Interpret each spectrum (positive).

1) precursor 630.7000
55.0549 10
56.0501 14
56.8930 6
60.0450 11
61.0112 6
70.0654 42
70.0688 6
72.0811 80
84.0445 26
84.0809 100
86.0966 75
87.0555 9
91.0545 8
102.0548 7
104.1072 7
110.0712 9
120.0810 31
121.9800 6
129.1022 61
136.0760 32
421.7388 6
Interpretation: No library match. Formula: undetermined. Small ions: 136.0760 C8H10NO+, 129.1022 C6H13N2O+, 120.0810 C8H10N+, 110.0712 C5H8N3+, 104.1072 C5H14NO+, 102.0548 C4H8NO2+, 91.0545 C7H7+, 87.0555 C3H7N2O+, 86.0966 C5H12N+, 84.0809 C5H10N+, 84.0445 C4H6NO+, 72.0811 C4H10N+, 70.0654 C4H8N+, 60.0450 C2H6NO+, 56.0501 C3H6N+, 55.0549 C4H7+. Often a marker: 136.0760 (tyrosine immonium), 120.0810 (phenylalanine immonium), 86.0966 (leucine or isoleucine immonium); isomers are possible. Eluted at 255 s.

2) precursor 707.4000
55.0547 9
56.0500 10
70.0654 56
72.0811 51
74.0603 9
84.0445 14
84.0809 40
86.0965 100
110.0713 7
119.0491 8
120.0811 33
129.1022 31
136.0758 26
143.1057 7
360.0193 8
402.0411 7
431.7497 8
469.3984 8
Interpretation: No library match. Formula: undetermined. Small ions: 136.0758 C8H10NO+, 129.1022 C6H13N2O+, 120.0811 C8H10N+, 110.0713 C5H8N3+, 86.0965 C5H12N+, 84.0809 C5H10N+, 84.0445 C4H6NO+, 74.0603 C3H8NO+, 72.0811 C4H10N+, 70.0654 C4H8N+, 56.0500 C3H6N+, 55.0547 C4H7+. Often a marker: 136.0758 (tyrosine immonium), 120.0811 (phenylalanine immonium), 86.0965 (leucine or isoleucine immonium); isomers are possible. Eluted at 261 s.

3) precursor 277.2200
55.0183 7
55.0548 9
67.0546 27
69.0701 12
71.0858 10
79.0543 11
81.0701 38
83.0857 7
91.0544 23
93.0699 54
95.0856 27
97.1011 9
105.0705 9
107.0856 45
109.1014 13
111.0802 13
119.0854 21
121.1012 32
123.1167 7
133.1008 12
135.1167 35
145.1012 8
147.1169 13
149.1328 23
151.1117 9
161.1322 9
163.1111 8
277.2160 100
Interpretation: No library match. Tentative formulas, best first: C15H33O2S+ (100% of fragment height). Small ions: 71.0858 C5H11+, 69.0701 C5H9+, 67.0546 C5H7+, 55.0548 C4H7+, 55.0183 C3H3O+. Eluted at 262 s.

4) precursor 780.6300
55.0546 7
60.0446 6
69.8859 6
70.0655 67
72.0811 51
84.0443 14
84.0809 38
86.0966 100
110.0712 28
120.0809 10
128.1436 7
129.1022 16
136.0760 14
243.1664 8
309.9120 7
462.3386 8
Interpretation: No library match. Formula: undetermined. Small ions: 136.0760 C8H10NO+, 129.1022 C6H13N2O+, 128.1436 C8H18N+, 120.0809 C8H10N+, 110.0712 C5H8N3+, 86.0966 C5H12N+, 84.0809 C5H10N+, 84.0443 C4H6NO+, 72.0811 C4H10N+, 70.0655 C4H8N+, 60.0446 C2H6NO+, 55.0546 C4H7+. Often a marker: 110.0712 (histidine immonium), 86.0966 (leucine or isoleucine immonium), 84.0809 (lysine or pipecolate immonium); isomers are possible. Eluted at 263 s.

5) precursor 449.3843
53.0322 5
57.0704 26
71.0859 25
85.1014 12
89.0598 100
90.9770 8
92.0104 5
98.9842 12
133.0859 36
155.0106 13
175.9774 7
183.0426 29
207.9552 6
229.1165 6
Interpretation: Tentatively CCCCCCCCCCCCCCCOCCOCCOCCOCCOCCO or a related isomer (C25H52O6, [M+H]+). Eluted at 495 s.
Annotated peaks: 57.0704 = C4H9+; 71.0859 = C5H11+; 85.1014 = C6H13+
Ranked candidates for C25H52O6 [M+H]+: 58% CCCCCCCCCCCCCCCOCCOCCOCCOCCOCCO; 42% not listed

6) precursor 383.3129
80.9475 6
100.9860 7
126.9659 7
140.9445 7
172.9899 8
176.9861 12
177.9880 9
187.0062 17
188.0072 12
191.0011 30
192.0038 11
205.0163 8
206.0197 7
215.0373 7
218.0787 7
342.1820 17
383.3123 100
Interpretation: Ion formula C21H44NaO4+; adduct and structure open. Another ion of the same compound would help confirm this. Eluted at 499 s.

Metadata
Organism or sample type: Mus musculus
Acquired on: Q Exactive
This injection: method: C18 reverse phase, positive ESI, Q Exactive; extract: methanol-water (1:1); material: uterus; sex: female
Data set: ABX 3D Mouse Plates 17-21
Accession: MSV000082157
